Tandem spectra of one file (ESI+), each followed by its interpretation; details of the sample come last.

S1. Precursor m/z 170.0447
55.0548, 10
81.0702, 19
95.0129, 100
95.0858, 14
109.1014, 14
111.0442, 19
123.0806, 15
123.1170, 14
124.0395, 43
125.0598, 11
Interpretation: [M+H]+ of C7H7NO4; probably N-(2-furoyl)glycine, O=C(O)CNC(=O)c1ccco1 or a near isomer. Retention time: 0.7 min.
Fragment ions: 55.0548 = C4H7+ | 95.0129 = C5H3O2+ | 111.0442 = C6H7O2+ | 124.0395 = C6H6NO2+
Possible structures for C7H7NO4 [M+H]+ (probability): N-(2-furoyl)glycine, O=C(O)CNC(=O)c1ccco1 0.42 | other 0.58

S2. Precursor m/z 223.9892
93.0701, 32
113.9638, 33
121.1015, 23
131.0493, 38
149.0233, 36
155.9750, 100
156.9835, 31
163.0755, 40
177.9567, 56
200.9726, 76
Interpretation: Likely inorganic or metal-containing ion. A better scan would help confirm this. Retention time: 0.7 min.

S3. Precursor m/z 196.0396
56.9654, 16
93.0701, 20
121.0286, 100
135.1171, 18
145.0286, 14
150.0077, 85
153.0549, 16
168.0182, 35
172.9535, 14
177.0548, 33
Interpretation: Reads as calcium adduct ion (CaC6H10N3O2+). Retention time: 0.9 min.

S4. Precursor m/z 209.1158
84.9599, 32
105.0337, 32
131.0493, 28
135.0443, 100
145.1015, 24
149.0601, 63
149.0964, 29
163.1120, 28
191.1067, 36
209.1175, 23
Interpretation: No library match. Formula: undetermined. By mass alone: 163.1120 C11H15O+, 149.0964 C10H13O+, 145.1015 C11H13+. Retention time: 0.7 min.

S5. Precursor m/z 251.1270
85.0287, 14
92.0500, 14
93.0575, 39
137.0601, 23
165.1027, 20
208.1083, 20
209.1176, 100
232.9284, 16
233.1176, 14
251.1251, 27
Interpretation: Best ion formula, uncertain: C14H19O4+. This ion alone may not settle the call. Retention time: 0.8 min.
Fragment ions: 85.0287 = C4H5O2+ | 137.0601 = C8H9O2+ | 209.1176 = C12H17O3+ | 233.1176 = C14H17O3+

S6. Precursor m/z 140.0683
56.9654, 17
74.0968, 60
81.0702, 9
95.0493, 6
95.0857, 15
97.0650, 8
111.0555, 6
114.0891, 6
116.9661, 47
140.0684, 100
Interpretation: Ion formula C5H11NNaO2+; adduct and structure open. This ion alone may not settle the call. Some main peaks are unassigned, so the spectrum may be mixed. Retention time: 0.8 min.

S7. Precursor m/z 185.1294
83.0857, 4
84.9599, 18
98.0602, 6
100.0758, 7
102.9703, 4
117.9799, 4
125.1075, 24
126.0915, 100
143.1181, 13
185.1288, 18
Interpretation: Ion C9H17N2O2+, likely [M+H]+ of C9H16N2O2; structure open. Retention time: 0.8 min.
Fragment ions: 98.0602 = C5H8NO+ | 100.0758 = C5H10NO+ | 125.1075 = C7H13N2+ | 126.0915 = C7H12NO+ | 143.1181 = C7H15N2O+ | 185.1288 = C9H17N2O2+ (precursor)
Possible structures for C9H16N2O2 [M+H]+ (probability): N-[3-(2-oxopyrrolidin-1-yl)propyl]acetamide, CC(=O)NCCCN1CCCC1=O 0.35 | other 0.65

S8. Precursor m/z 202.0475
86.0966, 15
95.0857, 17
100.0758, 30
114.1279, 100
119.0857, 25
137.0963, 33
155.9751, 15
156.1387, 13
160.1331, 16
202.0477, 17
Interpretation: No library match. Formula: undetermined. Retention time: 0.8 min.

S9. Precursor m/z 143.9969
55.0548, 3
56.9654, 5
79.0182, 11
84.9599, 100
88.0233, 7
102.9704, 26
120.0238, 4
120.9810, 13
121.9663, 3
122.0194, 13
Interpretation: Likely inorganic or metal-containing ion. Retention time: 0.8 min.

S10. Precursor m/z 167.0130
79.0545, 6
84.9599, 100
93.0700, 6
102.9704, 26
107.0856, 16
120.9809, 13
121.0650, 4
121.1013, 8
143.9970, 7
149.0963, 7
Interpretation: Likely inorganic or metal-containing ion. Retention time: 0.8 min.

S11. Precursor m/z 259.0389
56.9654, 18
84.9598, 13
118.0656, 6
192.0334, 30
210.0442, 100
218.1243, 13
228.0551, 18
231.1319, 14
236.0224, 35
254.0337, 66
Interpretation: Likely metal adduct ion. Retention time: 0.9 min.

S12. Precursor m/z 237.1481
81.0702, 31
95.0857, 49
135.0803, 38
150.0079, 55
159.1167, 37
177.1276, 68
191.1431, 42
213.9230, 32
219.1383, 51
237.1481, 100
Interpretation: Best ion formula, uncertain: C14H21O3+. Retention time: 0.9 min.
Fragment ions: 81.0702 = C6H9+ | 95.0857 = C7H11+ | 135.0803 = C9H11O+ | 159.1167 = C12H15+ | 177.1276 = C12H17O+ | 191.1431 = C13H19O+ | 219.1383 = C14H19O2+ | 237.1481 = C14H21O3+ (precursor)

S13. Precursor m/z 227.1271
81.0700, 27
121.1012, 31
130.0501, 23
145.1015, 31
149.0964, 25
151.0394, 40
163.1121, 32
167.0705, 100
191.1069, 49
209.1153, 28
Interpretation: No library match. Formula: undetermined. Precursor loses 2 H2O to 191.1069, CH2O2 + H2O to 163.1121, C6H10O4 to 81.0700. By mass alone: 163.1121 C11H15O+, 149.0964 C10H13O+, 121.1012 C9H13+, 81.0700 C6H9+. Retention time: 0.7 min.

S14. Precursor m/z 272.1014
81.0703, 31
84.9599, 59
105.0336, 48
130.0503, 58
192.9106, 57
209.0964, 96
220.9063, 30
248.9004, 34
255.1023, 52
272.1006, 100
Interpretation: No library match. Formula: undetermined. By mass alone: 130.0503 C5H8NO3+, 81.0703 C6H9+. Retention time: 0.9 min.

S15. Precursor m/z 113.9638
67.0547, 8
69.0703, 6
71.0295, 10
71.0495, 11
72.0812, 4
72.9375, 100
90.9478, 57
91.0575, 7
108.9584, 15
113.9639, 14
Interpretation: Reads as iron adduct ion (FeC2H4NO+). Retention time: 0.7 min.

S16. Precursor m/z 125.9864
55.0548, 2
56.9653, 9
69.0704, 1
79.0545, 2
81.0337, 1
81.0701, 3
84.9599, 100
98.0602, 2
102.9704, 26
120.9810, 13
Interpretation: Reads as calcium adduct ion (CaC3H4NO2+). Retention time: 0.8 min.

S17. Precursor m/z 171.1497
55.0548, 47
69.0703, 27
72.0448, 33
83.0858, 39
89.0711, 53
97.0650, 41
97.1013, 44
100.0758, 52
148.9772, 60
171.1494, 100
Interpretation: Ion C9H19N2O+, likely [M+H]+ of C9H18N2O; structure open. A better scan would help confirm this. Retention time: 0.8 min.
Fragment ions: 55.0548 = C4H7+ | 69.0703 = C5H9+ | 72.0448 = C3H6NO+ | 83.0858 = C6H11+ | 89.0711 = C3H9N2O+ | 97.0650 = C6H9O+ | 97.1013 = C7H13+ | 100.0758 = C5H10NO+ | 171.1494 = C9H19N2O+ (precursor)
Possible structures for C9H18N2O [M+H]+ (probability): 3-Cyclohexyl-1,1-dimethylurea, CN(C)C(=O)NC1CCCCC1 0.19 | other 0.81

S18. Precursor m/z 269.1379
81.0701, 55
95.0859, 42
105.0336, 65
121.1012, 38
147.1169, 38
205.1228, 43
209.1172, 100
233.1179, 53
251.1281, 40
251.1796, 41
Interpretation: Best ion formula, uncertain: C14H21O5+. Retention time: 0.7 min.
Fragment ions: 81.0701 = C6H9+ | 95.0859 = C7H11+ | 105.0336 = C7H5O+ | 121.1012 = C9H13+ | 147.1169 = C11H15+ | 205.1228 = C13H17O2+ | 209.1172 = C12H17O3+ | 233.1179 = C14H17O3+ | 251.1281 = C14H19O4+
Possible structures for C14H20O5 [M+H]+ (probability): CC1CCC2CC(=O)OC3OC4(C)CCC1C23OO4 0.21 | CC1CCC2C(C)C(=O)OC3OC4(C)CC1C32OO4 0.09 | CC1C(=O)OC2OC3(C)CCC4CCCC1C42OO3 0.08 | other 0.62

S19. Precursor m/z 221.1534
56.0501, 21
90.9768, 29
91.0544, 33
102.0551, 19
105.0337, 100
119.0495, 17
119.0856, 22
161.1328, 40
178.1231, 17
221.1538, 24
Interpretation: Ion C14H21O2+, likely [M+H]+ of C14H20O2; structure open. Retention time: 0.8 min.
Fragment ions: 91.0544 = C7H7+ | 105.0337 = C7H5O+ | 119.0495 = C8H7O+ | 119.0856 = C9H11+ | 161.1328 = C12H17+ | 221.1538 = C14H21O2+ (precursor)

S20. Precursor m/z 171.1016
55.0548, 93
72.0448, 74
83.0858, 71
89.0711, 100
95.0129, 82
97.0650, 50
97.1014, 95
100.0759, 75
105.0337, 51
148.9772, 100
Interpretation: Ion formula C9H15O3+; adduct and structure open. A better scan would help confirm this. Retention time: 0.9 min.
Fragment ions: 55.0548 = C4H7+ | 83.0858 = C6H11+ | 97.0650 = C6H9O+ | 97.1014 = C7H13+ | 105.0337 = C7H5O+

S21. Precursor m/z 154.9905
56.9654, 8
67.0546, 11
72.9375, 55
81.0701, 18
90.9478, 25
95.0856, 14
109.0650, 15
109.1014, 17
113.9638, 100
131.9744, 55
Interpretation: Likely inorganic or metal-containing ion. Retention time: 0.8 min.

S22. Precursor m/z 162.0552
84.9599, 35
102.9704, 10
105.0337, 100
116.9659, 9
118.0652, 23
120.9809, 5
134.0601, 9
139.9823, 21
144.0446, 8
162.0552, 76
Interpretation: Best ion formula, uncertain: C9H8NO2+. Retention time: 0.7 min.
Fragment ions: 105.0337 = C7H5O+ | 118.0652 = C8H8N+ | 134.0601 = C8H8NO+ | 144.0446 = C9H6NO+ | 162.0552 = C9H8NO2+ (precursor)
Possible structures (probability): Hippuric acid, O=C(O)CNC(=O)c1ccccc1 as [M+H-H2O]+ 0.30 | 2-phenyloxazol-5(4H)-one, O=C1CN=C(c2ccccc2)O1 as [M+H]+ 0.03 | other 0.67

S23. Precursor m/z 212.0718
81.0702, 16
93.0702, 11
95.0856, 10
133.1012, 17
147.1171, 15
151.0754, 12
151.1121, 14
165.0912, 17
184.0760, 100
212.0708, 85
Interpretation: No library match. Formula: undetermined. Precursor loses CO to 184.0760. By mass alone: 133.1012 C10H13+. Retention time: 0.9 min.

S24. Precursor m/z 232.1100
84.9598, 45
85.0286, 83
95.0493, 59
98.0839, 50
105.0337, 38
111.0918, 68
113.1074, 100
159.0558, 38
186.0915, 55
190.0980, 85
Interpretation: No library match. Formula: undetermined. By mass alone: 113.1074 C6H13N2+, 111.0918 C6H11N2+, 95.0493 C6H7O+, 85.0286 C4H5O2+. Retention time: 0.6 min.

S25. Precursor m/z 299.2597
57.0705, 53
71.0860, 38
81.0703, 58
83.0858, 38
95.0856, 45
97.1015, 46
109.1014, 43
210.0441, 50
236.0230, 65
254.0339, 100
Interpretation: Ion C18H35O3+, likely [M+H]+ of C18H34O3; structure open. Retention time: 0.8 min.
Fragment ions: 57.0705 = C4H9+ | 71.0860 = C5H11+ | 81.0703 = C6H9+ | 83.0858 = C6H11+ | 95.0856 = C7H11+ | 97.1015 = C7H13+ | 109.1014 = C8H13+
Possible structures for C18H34O3 [M+H]+ (probability): FA 18:1+1O, CCCCCCCCC1OC1CCCCCCCC(=O)O 0.10 | 10-Oxooctadecanoic acid, CCCCCCCCC(=O)CCCCCCCCC(=O)O 0.04 | other 0.86

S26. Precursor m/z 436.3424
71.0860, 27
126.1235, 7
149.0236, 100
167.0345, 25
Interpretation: Ion C26H46NO4+, likely [M+NH4]+ of C26H42O4; structure open. Class: Benzene and substituted derivatives. Retention time: 0.9 min.
Fragment ions: 71.0860 = C5H11+ | 149.0236 = C8H5O3+ | 167.0345 = C8H7O4+
Possible structures for C26H42O4 [M+NH4]+ (probability): Dinonyl phthalate, CCCCCCCCCOC(=O)c1ccccc1C(=O)OCCCCCCCCC 0.11 | Octyl decyl phthalate, CCCCCCCCCCOC(=O)c1ccccc1C(=O)OCCCCCCCC 0.05 | 1-O-heptyl 2-O-undecyl benzene-1,2-dicarboxylate, CCCCCCCCCCCOC(=O)c1ccccc1C(=O)OCCCCCCC 0.04 | bis(2-ethylheptyl) benzene-1,2-dicarboxylate, CCCCCC(CC)COC(=O)c1ccccc1C(=O)OCC(CC)CCCCC 0.03 | other 0.77

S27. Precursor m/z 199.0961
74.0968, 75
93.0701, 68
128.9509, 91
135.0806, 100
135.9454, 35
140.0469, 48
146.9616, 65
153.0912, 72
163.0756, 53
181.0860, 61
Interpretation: Ion C10H15O4+, likely [M+H]+ of C10H14O4; structure open. A better scan would help confirm this. Retention time: 0.7 min.
Fragment ions: 93.0701 = C7H9+ | 135.0806 = C9H11O+ | 140.0469 = C7H8O3+• | 153.0912 = C9H13O2+ | 163.0756 = C10H11O2+ | 181.0860 = C10H13O3+

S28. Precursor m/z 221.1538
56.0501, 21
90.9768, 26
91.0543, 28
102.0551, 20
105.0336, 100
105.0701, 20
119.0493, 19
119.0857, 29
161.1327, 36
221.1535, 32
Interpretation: Ion C14H21O2+, likely [M+H]+ of C14H20O2; structure open. Retention time: 0.7 min.
Fragment ions: 91.0543 = C7H7+ | 105.0336 = C7H5O+ | 105.0701 = C8H9+ | 119.0493 = C8H7O+ | 119.0857 = C9H11+ | 161.1327 = C12H17+ | 221.1535 = C14H21O2+ (precursor)

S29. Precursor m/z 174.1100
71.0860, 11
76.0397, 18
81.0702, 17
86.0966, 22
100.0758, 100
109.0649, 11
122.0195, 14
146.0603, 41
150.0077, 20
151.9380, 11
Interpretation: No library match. Formula: undetermined. By mass alone: 100.0758 C5H10NO+. Retention time: 0.7 min.

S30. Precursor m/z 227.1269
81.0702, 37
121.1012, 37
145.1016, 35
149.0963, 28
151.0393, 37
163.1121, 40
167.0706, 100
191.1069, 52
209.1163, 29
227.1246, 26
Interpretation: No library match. Formula: undetermined. Precursor loses H2O to 209.1163, 2 H2O to 191.1069. By mass alone: 163.1121 C11H15O+, 149.0963 C10H13O+, 121.1012 C9H13+, 81.0702 C6H9+. Retention time: 0.8 min.

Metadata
MS platform: Q Exactive
Run type: blank
Method: C18 positive ESI, Q Exactive
Project: Amerindians UrbanizationGradient
Repository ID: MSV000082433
